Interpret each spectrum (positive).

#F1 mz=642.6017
DOMINANT, above 50% of base peak	264.2679 [C18H34N+], 292.2991 [C20H38N+], 511.5629
MAJOR, 20-50%	579.6280
MINOR, 5-20%	132.1380 [C7H18NO+], 334.9959, 427.4322, 433.8798, 510.5610 [C34H72NO+], 525.5795
Assignment: Ion formula probably C39H80NO5+. Confidence 0.73. RT = 65.6 min

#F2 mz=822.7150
DOMINANT, above 50% of base peak	264.2685 [C18H34N+]
MAJOR, 20-50%	292.2999 [C20H38N+]
MINOR, 5-20%	252.2685 [C17H34N+], 282.2792 [C18H36NO+]
TRACE, below 5%	95.0856, 266.2845, 280.2997 [C19H38N+], 310.3103, 396.4199, 644.6705
Assignment: Tentatively the lipid HexCer 44:1;O2 (C50H97NO8, [M+H-H2O]+). Confidence 0.51. RT = 65.6 min

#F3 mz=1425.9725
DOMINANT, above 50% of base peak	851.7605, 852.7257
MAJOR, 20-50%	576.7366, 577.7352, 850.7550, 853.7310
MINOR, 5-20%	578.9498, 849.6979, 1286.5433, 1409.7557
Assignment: Ion formula probably C77H144NaO17P2+. This scan alone may not settle the call. Some main peaks are unassigned, so the spectrum may be mixed. RT = 65.7 min

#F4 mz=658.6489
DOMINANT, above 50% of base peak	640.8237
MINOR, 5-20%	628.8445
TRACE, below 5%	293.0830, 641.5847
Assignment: Ion formula C44H84NO2+; adduct and structure open. This scan alone may not settle the call. Some main peaks are unassigned, so the spectrum may be mixed. RT = 65.8 min

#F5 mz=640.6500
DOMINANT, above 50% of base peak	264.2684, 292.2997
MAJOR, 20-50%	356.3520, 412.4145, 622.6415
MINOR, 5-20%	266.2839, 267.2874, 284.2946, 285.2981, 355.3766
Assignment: Tentatively the lipid Cer 41:0;O2 (C41H83NO3, [M+H]+). What was isolated is the M+2 isotope of that ion. Confidence 0.55. RT = 65.9 min

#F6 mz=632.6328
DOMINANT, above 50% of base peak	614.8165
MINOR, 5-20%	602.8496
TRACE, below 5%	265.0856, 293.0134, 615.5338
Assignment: Ion formula C42H82NO2+; adduct and structure open. This scan alone may not settle the call. Some main peaks are unassigned, so the spectrum may be mixed. RT = 65.9 min

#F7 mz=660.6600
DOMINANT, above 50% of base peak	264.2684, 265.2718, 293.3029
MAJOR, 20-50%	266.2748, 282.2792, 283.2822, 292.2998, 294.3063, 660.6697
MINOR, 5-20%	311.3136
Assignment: No confident formula. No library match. RT = 65.9 min

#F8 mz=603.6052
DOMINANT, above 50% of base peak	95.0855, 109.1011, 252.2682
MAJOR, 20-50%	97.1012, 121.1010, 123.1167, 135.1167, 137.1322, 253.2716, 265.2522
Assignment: Small ions: 137.1322 C10H17+, 135.1167 C10H15+, 123.1167 C9H15+, 121.1010 C9H13+, 109.1011 C8H13+, 97.1012 C7H13+, 95.0855 C7H11+. No confident formula. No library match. RT = 66.0 min

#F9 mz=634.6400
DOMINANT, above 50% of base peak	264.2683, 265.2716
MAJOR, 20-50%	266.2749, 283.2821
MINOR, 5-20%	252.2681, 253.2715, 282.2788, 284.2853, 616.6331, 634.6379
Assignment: Ion formula probably C42H82NO2+. What was isolated is the M+2 isotope of that ion. RT = 66.0 min

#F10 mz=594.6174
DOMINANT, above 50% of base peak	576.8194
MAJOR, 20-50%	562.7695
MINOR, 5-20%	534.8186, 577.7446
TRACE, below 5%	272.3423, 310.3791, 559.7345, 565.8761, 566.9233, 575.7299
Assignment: Reads as inorganic or metal-containing ion. Confidence 0.65. RT = 66.2 min

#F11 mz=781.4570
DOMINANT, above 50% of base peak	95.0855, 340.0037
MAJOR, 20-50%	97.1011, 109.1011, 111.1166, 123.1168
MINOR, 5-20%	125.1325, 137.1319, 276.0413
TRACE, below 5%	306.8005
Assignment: Small ions: 137.1319 C10H17+, 125.1325 C9H17+, 123.1168 C9H15+, 111.1166 C8H15+, 109.1011 C8H13+, 97.1011 C7H13+, 95.0855 C7H11+. No confident formula. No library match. RT = 66.3 min

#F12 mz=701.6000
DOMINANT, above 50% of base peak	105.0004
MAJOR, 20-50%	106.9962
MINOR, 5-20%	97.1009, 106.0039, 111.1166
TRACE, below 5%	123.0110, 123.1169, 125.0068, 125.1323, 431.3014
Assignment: Small ions: 111.1166 C8H15+, 97.1009 C7H13+. No confident formula. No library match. RT = 66.3 min

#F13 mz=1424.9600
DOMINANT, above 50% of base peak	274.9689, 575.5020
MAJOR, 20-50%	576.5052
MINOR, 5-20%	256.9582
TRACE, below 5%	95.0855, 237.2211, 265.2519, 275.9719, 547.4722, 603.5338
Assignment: Ion formula probably C77H142NaO17P2+. What was isolated is the M+1 isotope of that ion. Confidence 0.71. RT = 66.5 min

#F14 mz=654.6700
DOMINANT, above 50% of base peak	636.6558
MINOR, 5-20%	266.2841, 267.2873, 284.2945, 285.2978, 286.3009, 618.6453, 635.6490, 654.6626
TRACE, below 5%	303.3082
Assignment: Reads as inorganic or metal-containing ion. This scan alone may not settle the call. Confidence 0.78. RT = 66.5 min

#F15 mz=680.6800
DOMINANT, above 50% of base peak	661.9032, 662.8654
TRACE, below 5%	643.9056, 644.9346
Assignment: Reads as inorganic or metal-containing ion. Confidence 0.65. RT = 66.5 min

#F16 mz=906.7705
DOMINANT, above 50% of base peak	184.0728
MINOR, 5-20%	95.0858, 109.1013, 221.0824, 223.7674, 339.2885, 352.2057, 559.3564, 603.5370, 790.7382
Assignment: Reads as siloxane background ion. This scan alone may not settle the call. Confidence 0.93. RT = 66.5 min

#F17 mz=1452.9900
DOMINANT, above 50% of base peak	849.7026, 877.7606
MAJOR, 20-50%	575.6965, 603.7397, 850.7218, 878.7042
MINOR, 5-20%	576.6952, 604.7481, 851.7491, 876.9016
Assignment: Ion formula probably C79H146NaO17P2+. What was isolated is the M+1 isotope of that ion. RT = 66.7 min

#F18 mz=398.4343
DOMINANT, above 50% of base peak	310.3464 [C21H44N+ (C5H12O lost)], 328.3571 [C21H46NO+ (C5H10 lost)]
MAJOR, 20-50%	398.4352 [C26H56NO+ (precursor)]
MINOR, 5-20%	312.3620 [C21H46N+ (C5H10O lost)], 380.4247 [C26H54N+ (H2O lost)]
TRACE, below 5%	100.1120, 114.1276, 198.2207, 296.3304, 354.4088
Assignment: Ion formula C26H56NO+; adduct and structure open. This scan alone may not settle the call. Confidence 0.95. RT = 66.7 min

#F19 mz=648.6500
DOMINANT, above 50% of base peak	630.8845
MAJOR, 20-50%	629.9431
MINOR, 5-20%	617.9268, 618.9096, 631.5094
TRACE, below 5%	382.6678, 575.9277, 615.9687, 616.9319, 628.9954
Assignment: Reads as inorganic or metal-containing ion. Confidence 0.65. RT = 66.9 min

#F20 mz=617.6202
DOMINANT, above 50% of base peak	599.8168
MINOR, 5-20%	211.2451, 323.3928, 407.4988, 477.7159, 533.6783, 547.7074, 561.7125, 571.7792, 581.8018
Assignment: Reads as inorganic or metal-containing ion. Confidence 0.65. RT = 66.9 min

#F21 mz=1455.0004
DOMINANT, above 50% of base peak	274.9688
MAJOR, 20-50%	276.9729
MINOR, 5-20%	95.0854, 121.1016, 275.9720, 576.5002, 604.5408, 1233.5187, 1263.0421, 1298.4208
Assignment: Small ions: 121.1016 C9H13+, 95.0854 C7H11+. No confident formula. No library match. RT = 66.9 min

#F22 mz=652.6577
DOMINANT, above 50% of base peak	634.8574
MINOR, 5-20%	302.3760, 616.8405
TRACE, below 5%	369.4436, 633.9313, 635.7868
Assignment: Ion formula C42H86NO3+; adduct and structure open. This scan alone may not settle the call. Some main peaks are unassigned, so the spectrum may be mixed. RT = 67.0 min

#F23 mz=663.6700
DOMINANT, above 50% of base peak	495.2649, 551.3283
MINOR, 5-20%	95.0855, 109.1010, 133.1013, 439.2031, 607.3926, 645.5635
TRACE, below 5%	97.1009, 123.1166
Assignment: Reads as inorganic or metal-containing ion. This scan alone may not settle the call. Confidence 0.75. RT = 67.0 min

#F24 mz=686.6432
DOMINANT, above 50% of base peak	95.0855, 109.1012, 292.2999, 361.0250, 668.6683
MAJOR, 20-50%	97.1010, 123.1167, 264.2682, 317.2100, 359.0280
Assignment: Small ions: 123.1167 C9H15+, 109.1012 C8H13+, 97.1010 C7H13+, 95.0855 C7H11+. Tentative formulas, best first: C45H84NO3+, score 0.42. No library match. RT = 67.0 min

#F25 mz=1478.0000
DOMINANT, above 50% of base peak	274.9691 [C3H10NaO9P2+]
MINOR, 5-20%	95.0855 [C7H11+], 109.1011 [C8H13+], 121.1011 [C9H13+], 135.1167 [C10H15+], 176.9922 [C3H7NaO5P+], 256.9583 [C3H8NaO8P2+], 575.5011, 601.5182, 603.5336
Assignment: Tentatively the lipid CL 72:5 (C81H148O17P2, [M+Na]+). Confidence 0.56. RT = 67.1 min

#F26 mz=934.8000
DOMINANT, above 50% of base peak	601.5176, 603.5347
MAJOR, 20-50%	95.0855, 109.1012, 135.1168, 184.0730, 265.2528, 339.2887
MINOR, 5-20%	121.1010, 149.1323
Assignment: Small ions: 149.1323 C11H17+, 135.1168 C10H15+, 121.1010 C9H13+, 109.1012 C8H13+, 95.0855 C7H11+. No confident formula. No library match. RT = 67.1 min

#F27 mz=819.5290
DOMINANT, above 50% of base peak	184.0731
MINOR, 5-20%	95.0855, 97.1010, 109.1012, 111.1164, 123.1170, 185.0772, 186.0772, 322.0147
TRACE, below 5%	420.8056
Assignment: Small ions: 123.1170 C9H15+, 111.1164 C8H15+, 109.1012 C8H13+, 97.1010 C7H13+, 95.0855 C7H11+. No confident formula. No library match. RT = 67.2 min

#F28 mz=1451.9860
DOMINANT, above 50% of base peak	274.9690 [C3H10NaO9P2+]
MAJOR, 20-50%	575.5025, 603.5342
MINOR, 5-20%	95.0855 [C7H11+], 256.9585 [C3H8NaO8P2+], 265.2523 [C18H33O+]
TRACE, below 5%	109.1010, 121.1013, 135.1169, 849.4601
Assignment: Ion C79H146NaO17P2+, likely [M+Na]+ of C79H146O17P2; structure open. Likely class: Glycerophospholipids. Confidence 0.79. RT = 67.2 min

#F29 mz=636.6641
DOMINANT, above 50% of base peak	95.0854 [C7H11+], 324.3618 [C22H46N+], 352.3923 [C24H50N+]
MAJOR, 20-50%	97.1011 [C7H13+], 109.1011 [C8H13+], 123.1167 [C9H15+], 618.7023
MINOR, 5-20%	96.0889, 296.3303 [C20H42N+], 618.6370
Assignment: Ion C42H86NO2+, likely [M+H]+ of C42H85NO2; structure open. Confidence 0.84. RT = 67.2 min

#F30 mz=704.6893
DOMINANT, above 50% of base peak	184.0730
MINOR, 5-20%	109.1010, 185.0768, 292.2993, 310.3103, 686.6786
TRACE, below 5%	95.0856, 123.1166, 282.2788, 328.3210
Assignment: Losses from the precursor: H2O to 686.6786. Small ions: 109.1010 C8H13+. No confident formula. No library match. RT = 67.2 min

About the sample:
Species: Homo sapiens
Acquired on: LTQ Orbitrap Velos
Time: 0 h
Material: primary human airway epithelial cells
Method: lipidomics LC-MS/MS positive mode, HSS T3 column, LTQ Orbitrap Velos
Treatment: icMERS-CoV infection
Project: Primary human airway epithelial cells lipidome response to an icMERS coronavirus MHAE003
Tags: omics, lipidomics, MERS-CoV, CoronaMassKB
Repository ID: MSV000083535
